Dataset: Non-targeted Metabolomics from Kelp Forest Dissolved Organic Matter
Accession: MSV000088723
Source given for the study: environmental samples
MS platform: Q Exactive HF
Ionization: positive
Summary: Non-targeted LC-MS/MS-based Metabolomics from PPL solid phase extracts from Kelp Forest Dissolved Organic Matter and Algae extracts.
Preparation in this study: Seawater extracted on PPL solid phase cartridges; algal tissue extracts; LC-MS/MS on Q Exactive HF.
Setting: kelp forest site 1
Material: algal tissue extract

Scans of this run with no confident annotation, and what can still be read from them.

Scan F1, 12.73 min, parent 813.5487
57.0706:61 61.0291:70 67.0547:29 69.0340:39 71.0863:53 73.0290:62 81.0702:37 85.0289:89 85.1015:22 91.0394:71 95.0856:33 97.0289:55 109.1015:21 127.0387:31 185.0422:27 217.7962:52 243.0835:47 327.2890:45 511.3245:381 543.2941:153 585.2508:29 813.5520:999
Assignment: Small ions: 109.1015 C8H13+, 97.0289 C5H5O2+, 95.0856 C7H11+, 91.0394 C3H7O3+, 85.1015 C6H13+, 85.0289 C4H5O2+, 81.0702 C6H9+, 73.0290 C3H5O2+, 69.0340 C4H5O+, 67.0547 C5H7+.

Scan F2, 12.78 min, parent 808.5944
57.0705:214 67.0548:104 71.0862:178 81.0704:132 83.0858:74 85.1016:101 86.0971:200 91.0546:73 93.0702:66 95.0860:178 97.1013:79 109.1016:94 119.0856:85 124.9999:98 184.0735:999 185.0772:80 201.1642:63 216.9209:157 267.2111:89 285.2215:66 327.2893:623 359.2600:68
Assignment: Small ions: 119.0856 C9H11+, 109.1016 C8H13+, 97.1013 C7H13+, 95.0860 C7H11+, 93.0702 C7H9+, 91.0546 C7H7+, 86.0971 C5H12N+, 85.1016 C6H13+, 83.0858 C6H11+, 81.0704 C6H9+, 71.0862 C5H11+, 67.0548 C5H7+.

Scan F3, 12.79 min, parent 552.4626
55.0549:50[C4H7+] 57.0705:73[C4H9+] 67.0548:74[C5H7+] 69.0705:151[C5H9+] 71.0859:49[C5H11+] 74.0970:167[C4H12N+] 76.0399:999[C2H6NO2+] 81.0702:113[C6H9+] 83.0862:219[C6H11+] 93.0703:36 95.0856:88[C7H11+] 97.0653:46[C6H9O+] 97.1014:116[C7H13+] 107.0858:70[C8H11+] 109.1013:83[C8H13+] 121.1012:169[C9H13+] 135.1165:131[C10H15+] 149.1314:47 219.2096:55 237.2215:110[C16H29O+] 312.2536:202[C18H34NO3+] 439.7271:36
Assignment: Likely formula C33H61NO5 ([M+H]+, ion C33H62NO5+). Likely class: Carboxylic acids and derivatives.
Chance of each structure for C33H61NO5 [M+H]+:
- CC(C)CCCCCCCC=CCCC(=O)OC(CCCCCCCCCCC(C)C)CC(=O)NCC(=O)O 0.18
- 2-[8-[(Z)-pentadec-9-enoyl]oxyhexadecanoylamino]acetic acid, CCCCCC=CCCCCCCCC(=O)OC(CCCCCCCC)CCCCCCC(=O)NCC(=O)O 0.06
- 2-[8-[(Z)-hexadec-9-enoyl]oxypentadecanoylamino]acetic acid, CCCCCCC=CCCCCCCCC(=O)OC(CCCCCCC)CCCCCCC(=O)NCC(=O)O 0.03
- not listed 0.73

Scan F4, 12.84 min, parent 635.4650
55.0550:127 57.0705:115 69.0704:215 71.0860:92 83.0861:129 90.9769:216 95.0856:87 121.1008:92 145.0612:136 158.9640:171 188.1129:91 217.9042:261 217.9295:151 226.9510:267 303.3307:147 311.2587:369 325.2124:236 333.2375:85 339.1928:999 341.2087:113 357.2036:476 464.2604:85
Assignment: Small ions: 145.0612 C5H9N2O3+, 95.0856 C7H11+, 83.0861 C6H11+, 71.0860 C5H11+, 69.0704 C5H9+, 57.0705 C4H9+.

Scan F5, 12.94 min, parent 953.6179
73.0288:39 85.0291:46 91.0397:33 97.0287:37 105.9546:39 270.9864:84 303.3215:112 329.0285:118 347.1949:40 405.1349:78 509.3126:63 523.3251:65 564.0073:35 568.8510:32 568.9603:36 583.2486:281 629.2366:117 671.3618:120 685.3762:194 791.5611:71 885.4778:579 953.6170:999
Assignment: Small ions: 97.0287 C5H5O2+, 91.0397 C3H7O3+, 85.0291 C4H5O2+, 73.0288 C3H5O2+.

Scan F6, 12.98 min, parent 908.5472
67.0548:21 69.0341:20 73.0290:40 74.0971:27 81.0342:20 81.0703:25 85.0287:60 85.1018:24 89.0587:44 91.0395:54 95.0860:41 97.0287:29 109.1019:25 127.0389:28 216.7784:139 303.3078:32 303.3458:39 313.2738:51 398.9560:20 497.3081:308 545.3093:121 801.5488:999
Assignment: Small ions: 91.0395 C3H7O3+, 85.0287 C4H5O2+.

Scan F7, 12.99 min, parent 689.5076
120.9514:44 128.0318:113[C3H7NNaO3+] 129.9131:45 303.3198:147 324.7412:51 435.2831:162[C22H40N2NaO5+] 459.1159:60 602.4688:190[C36H62N2O5+•] 671.4915:72 689.5079:999[C38H70N2NaO7+ (precursor)]
Assignment: Best ion formula, uncertain: C38H70N2NaO7+. This scan alone may not settle the call.

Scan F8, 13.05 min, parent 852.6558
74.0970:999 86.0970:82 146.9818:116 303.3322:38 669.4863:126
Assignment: Small ions: 86.0970 C5H12N+, 74.0970 C4H12N+.
